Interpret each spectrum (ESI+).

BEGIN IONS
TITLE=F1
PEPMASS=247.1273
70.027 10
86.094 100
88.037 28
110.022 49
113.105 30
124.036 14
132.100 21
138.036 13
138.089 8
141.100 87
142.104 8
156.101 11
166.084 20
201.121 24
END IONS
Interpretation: [M+H]+ of C10H18N2O5; a weak lead is aspartylleucine, CC(C)CC(NC(=O)C(N)CC(=O)O)C(=O)O or something close to it. Likely class: Carboxylic acids and derivatives. Observed at 39 s.
Assigned peaks: 70.027 = C3H4NO+; 86.094 = C5H12N+; 88.037 = C3H6NO2+; 110.022 = C5H4NO2+; 113.105 = C6H13N2+; 124.036 = C6H6NO2+; 132.100 = C6H14NO2+; 138.089 = C8H12NO+; 141.100 = C7H13N2O+; 156.101 = C8H14NO2+ loss of C2H5NO3; 166.084 = C9H12NO2+ loss of CH7NO3; 201.121 = C9H17N2O3+ loss of CH2O2
Structure candidates for C10H18N2O5 [M+H]+, most likely first: aspartylleucine, CC(C)CC(NC(=O)C(N)CC(=O)O)C(=O)O, p=0.62; Asp-Ile, CCC(C)C(NC(=O)C(N)CC(=O)O)C(=O)O, p=0.08; something else, p=0.30

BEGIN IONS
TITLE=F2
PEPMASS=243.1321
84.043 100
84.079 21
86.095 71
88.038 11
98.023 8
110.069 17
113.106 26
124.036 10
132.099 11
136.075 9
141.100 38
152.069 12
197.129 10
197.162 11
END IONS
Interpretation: Likely formula C11H18N2O4 ([M+H]+, ion C11H19N2O4+). Likely class: Carboxylic acids and derivatives. Observed at 40 s.
Assigned peaks: 84.043 = C4H6NO+; 84.079 = C5H10N+; 86.095 = C5H12N+; 88.038 = C3H6NO2+; 98.023 = C4H4NO2+; 113.106 = C6H13N2+; 136.075 = C8H10NO+; 141.100 = C7H13N2O+; 152.069 = C8H10NO2+ loss of C3H9NO2
Structure candidates for C11H18N2O4 [M+H]+, most likely first: Pyroglutamylleucine, CC(C)CC(NC(=O)C1CCC(=O)N1)C(=O)O, p=0.14; something else, p=0.86

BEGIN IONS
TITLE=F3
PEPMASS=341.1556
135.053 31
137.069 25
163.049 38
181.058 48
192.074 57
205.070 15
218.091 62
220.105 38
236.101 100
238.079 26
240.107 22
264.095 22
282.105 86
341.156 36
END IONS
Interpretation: Ion formula probably C15H26NaO7+. The call may need more than this one scan. Observed at 42 s.

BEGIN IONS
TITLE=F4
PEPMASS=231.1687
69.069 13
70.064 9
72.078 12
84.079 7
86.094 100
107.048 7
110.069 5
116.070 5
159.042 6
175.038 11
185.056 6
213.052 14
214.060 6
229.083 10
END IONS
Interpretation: [M+H]+ of C11H22N2O3; a weak lead is H-Ile-Val-OH, CCC(C)C(N)C(=O)NC(C(=O)O)C(C)C or something close to it. Likely class: Carboxylic acids and derivatives. Observed at 44 s.
Assigned peaks: 69.069 = C5H9+; 70.064 = C4H8N+; 84.079 = C5H10N+; 86.094 = C5H12N+; 107.048 = C7H7O+; 116.070 = C5H10NO2+
Structure candidates for C11H22N2O3 [M+H]+, most likely first: H-Ile-Val-OH, CCC(C)C(N)C(=O)NC(C(=O)O)C(C)C, p=0.10; Leucylvaline, CC(C)CC(N)C(=O)NC(C(=O)O)C(C)C, p=0.09; something else, p=0.81

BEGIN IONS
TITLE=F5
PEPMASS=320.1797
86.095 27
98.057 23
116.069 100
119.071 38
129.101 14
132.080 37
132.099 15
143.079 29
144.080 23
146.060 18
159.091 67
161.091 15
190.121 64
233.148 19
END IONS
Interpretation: Likely formula C13H25N3O6 ([M+H]+, ion C13H26N3O6+). A better scan would help confirm this. Observed at 46 s.
Assigned peaks: 86.095 = C5H12N+; 116.069 = C5H10NO2+; 129.101 = C6H13N2O+; 132.080 = C9H10N+; 143.079 = C6H11N2O2+; 144.080 = C10H10N+; 146.060 = C9H8NO+; 159.091 = C10H11N2+; 161.091 = C6H13N2O3+; 190.121 = C12H16NO+; 233.148 = C10H21N2O4+ loss of C3H5NO2
Structure candidates for C13H25N3O6 [M+H]+, most likely first: Ser-Thr-Ile, CCC(C)C(NC(=O)C(NC(=O)C(N)CO)C(C)O)C(=O)O, p=0.11; Ser-Thr-Leu, CC(C)CC(NC(=O)C(NC(=O)C(N)CO)C(C)O)C(=O)O, p=0.09; something else, p=0.80

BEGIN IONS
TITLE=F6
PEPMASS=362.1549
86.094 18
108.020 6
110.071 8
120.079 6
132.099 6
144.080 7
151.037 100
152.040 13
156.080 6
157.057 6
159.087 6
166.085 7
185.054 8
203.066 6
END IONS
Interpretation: Likely formula C14H23N3O8 ([M+H]+, ion C14H24N3O8+). A better scan would help confirm this. Observed at 50 s.
Assigned peaks: 86.094 = C5H12N+; 110.071 = C5H8N3+; 120.079 = C8H10N+; 132.099 = C6H14NO2+; 144.080 = C10H10N+; 151.037 = C8H7O3+; 156.080 = C11H10N+; 166.085 = C9H12NO2+; 185.054 = C7H9N2O4+; 203.066 = C12H11O3+
Structure candidates for C14H23N3O8 [M+H]+, most likely first: Asp-Asp-Ile, CCC(C)C(NC(=O)C(CC(=O)O)NC(=O)C(N)CC(=O)O)C(=O)O, p=0.14; Asp-Asp-Leu, CC(C)CC(NC(=O)C(CC(=O)O)NC(=O)C(N)CC(=O)O)C(=O)O, p=0.10; something else, p=0.76

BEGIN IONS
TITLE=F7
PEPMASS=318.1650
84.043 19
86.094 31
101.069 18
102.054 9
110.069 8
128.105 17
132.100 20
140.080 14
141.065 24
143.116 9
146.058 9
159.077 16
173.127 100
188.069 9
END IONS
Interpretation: Likely formula C13H23N3O6 ([M+H]+, ion C13H24N3O6+). A better scan would help confirm this. Observed at 52 s.
Assigned peaks: 84.043 = C4H6NO+; 86.094 = C5H12N+; 101.069 = C4H9N2O+; 102.054 = C4H8NO2+; 110.069 = C5H8N3+; 128.105 = C7H14NO+; 132.100 = C6H14NO2+; 140.080 = C6H10N3O+; 141.065 = C6H9N2O2+; 143.116 = C7H15N2O+; 146.058 = C9H8NO+; 173.127 = C8H17N2O2+; 188.069 = C11H10NO2+

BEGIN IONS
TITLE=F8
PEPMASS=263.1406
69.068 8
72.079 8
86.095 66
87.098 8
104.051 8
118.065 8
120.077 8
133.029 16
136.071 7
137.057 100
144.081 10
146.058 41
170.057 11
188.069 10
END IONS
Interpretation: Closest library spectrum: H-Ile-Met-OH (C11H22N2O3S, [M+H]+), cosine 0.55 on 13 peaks; too weak to name it. Tentative formulas, best first: C11H23N2O3S+ (64% of fragment height). By mass alone: 118.065 C8H8N+, 86.095 C5H12N+, 72.079 C4H10N+, 69.068 C5H9+. Observed at 59 s.

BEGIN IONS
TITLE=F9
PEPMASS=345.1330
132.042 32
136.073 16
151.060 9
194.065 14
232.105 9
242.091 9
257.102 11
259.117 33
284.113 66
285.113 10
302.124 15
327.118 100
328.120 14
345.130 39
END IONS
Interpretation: Tentative formulas, best first: C20H17N4O2+ (81% of fragment height). Mass differences fit H2O to 327.118, HNCO to 302.124. Observed at 60 s.

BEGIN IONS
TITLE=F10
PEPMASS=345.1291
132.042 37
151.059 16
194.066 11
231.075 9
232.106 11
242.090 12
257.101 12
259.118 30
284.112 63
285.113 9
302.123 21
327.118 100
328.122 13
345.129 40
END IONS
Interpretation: Mass differences fit H2O to 327.118, HNCO to 302.123. Observed at 61 s.

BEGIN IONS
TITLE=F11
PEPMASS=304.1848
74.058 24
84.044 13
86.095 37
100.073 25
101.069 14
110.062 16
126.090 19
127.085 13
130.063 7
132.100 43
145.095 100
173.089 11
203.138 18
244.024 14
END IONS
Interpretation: Likely formula C13H25N3O5 ([M+H]+, ion C13H26N3O5+). Observed at 61 s.
Assigned peaks: 84.044 = C4H6NO+; 86.095 = C5H12N+; 100.073 = C5H10NO+; 101.069 = C4H9N2O+; 126.090 = C7H12NO+; 127.085 = C6H11N2O+; 130.063 = C9H8N+; 132.100 = C6H14NO2+; 145.095 = C6H13N2O2+; 173.089 = C7H13N2O3+; 203.138 = C9H19N2O3+
Structure candidates for C13H25N3O5 [M+H]+, most likely first: Thr-Ala-Leu, CC(C)CC(NC(=O)C(C)NC(=O)C(N)C(C)O)C(=O)O, p=0.10; Thr-Ala-Ile, CCC(C)C(NC(=O)C(C)NC(=O)C(N)C(C)O)C(=O)O, p=0.10; something else, p=0.80

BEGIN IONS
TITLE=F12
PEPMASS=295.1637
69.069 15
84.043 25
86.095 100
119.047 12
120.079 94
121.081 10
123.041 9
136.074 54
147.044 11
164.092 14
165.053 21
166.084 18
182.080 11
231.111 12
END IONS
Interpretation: [M+H]+ of C15H22N2O4; a weak lead is H-Leu-Tyr-OH, CC(C)CC(N)C(=O)NC(Cc1ccc(O)cc1)C(=O)O or something close to it. Observed at 62 s.
Assigned peaks: 69.069 = C5H9+; 84.043 = C4H6NO+; 86.095 = C5H12N+; 119.047 = C8H7O+; 120.079 = C8H10N+; 136.074 = C8H10NO+; 147.044 = C9H7O2+; 165.053 = C9H9O3+; 166.084 = C9H12NO2+; 182.080 = C9H12NO3+; 231.111 = C13H15N2O2+ loss of C2H8O2
Structure candidates for C15H22N2O4 [M+H]+, most likely first: H-Leu-Tyr-OH, CC(C)CC(N)C(=O)NC(Cc1ccc(O)cc1)C(=O)O, p=0.54; Ile-Tyr, CCC(C)C(N)C(=O)NC(Cc1ccc(O)cc1)C(=O)O, p=0.09; something else, p=0.37

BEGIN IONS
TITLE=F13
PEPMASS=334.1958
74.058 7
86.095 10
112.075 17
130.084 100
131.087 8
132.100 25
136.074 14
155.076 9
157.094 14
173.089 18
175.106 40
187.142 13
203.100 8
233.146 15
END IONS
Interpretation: Tentative formulas, best first: C14H28N3O6+ (77% of fragment height). By mass alone: 86.095 C5H12N+, 74.058 C3H8NO+. Observed at 64 s.

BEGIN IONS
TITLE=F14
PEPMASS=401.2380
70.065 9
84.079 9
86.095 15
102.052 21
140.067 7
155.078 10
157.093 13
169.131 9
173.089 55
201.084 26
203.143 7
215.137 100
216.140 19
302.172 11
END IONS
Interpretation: Likely formula C18H32N4O6 ([M+H]+, ion C18H33N4O6+). Observed at 80 s.
Assigned peaks: 70.065 = C4H8N+; 84.079 = C5H10N+; 86.095 = C5H12N+; 155.078 = C7H11N2O2+; 169.131 = C9H17N2O+; 173.089 = C7H13N2O3+; 201.084 = C8H13N2O4+; 215.137 = C10H19N2O3+
Structure candidates for C18H32N4O6 [M+H]+, most likely first: CC(C)C(NC(=O)C1CCCN1C(=O)C(NC(=O)C(N)CO)C(C)C)C(=O)O (in silico), p=0.07; CC(C)C(N)C(=O)NC(CO)C(=O)N1CCCC1C(=O)NC(C(=O)O)C(C)C (in silico), p=0.05; something else, p=0.88

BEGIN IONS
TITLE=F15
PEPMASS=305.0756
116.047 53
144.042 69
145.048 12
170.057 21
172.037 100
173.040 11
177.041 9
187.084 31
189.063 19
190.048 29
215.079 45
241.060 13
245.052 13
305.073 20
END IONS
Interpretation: [M+H]+ of C14H12N2O6; a weak lead is 2-(2-oxo-1,2-dihydroquinoline-4-carboxamido)succinic acid, O=C(O)CC(NC(=O)c1cc(O)nc2ccccc12)C(=O)O or something close to it. Likely class: Carboxylic acids and derivatives. Observed at 85 s.
Assigned peaks: 116.047 = C8H6N+; 144.042 = C9H6NO+; 170.057 = C11H8NO+; 172.037 = C10H6NO2+; 187.084 = C11H11N2O+; 189.063 = C10H9N2O2+; 190.048 = C10H8NO3+; 215.079 = C12H11N2O2+ loss of C2H2O4; 241.060 = C13H9N2O3+ loss of CH2O2 + H2O; 245.052 = C12H9N2O4+ loss of C2H4O2; 305.073 = C14H13N2O6+ (precursor)
Structure candidates for C14H12N2O6 [M+H]+, most likely first: 2-(2-oxo-1,2-dihydroquinoline-4-carboxamido)succinic acid, O=C(O)CC(NC(=O)c1cc(O)nc2ccccc12)C(=O)O, p=0.30; something else, p=0.70

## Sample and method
Organism or sample type: Mus musculus
Acquired on: maXis
Extract: 50% methanol
Time: day 11
Health: unhealthy (Salmonella infected)
Material: feces
Treatment: Salmonella infection
Sex: female
Method: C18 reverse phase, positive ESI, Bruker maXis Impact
Title: SEED - Mouse Fecal Samples
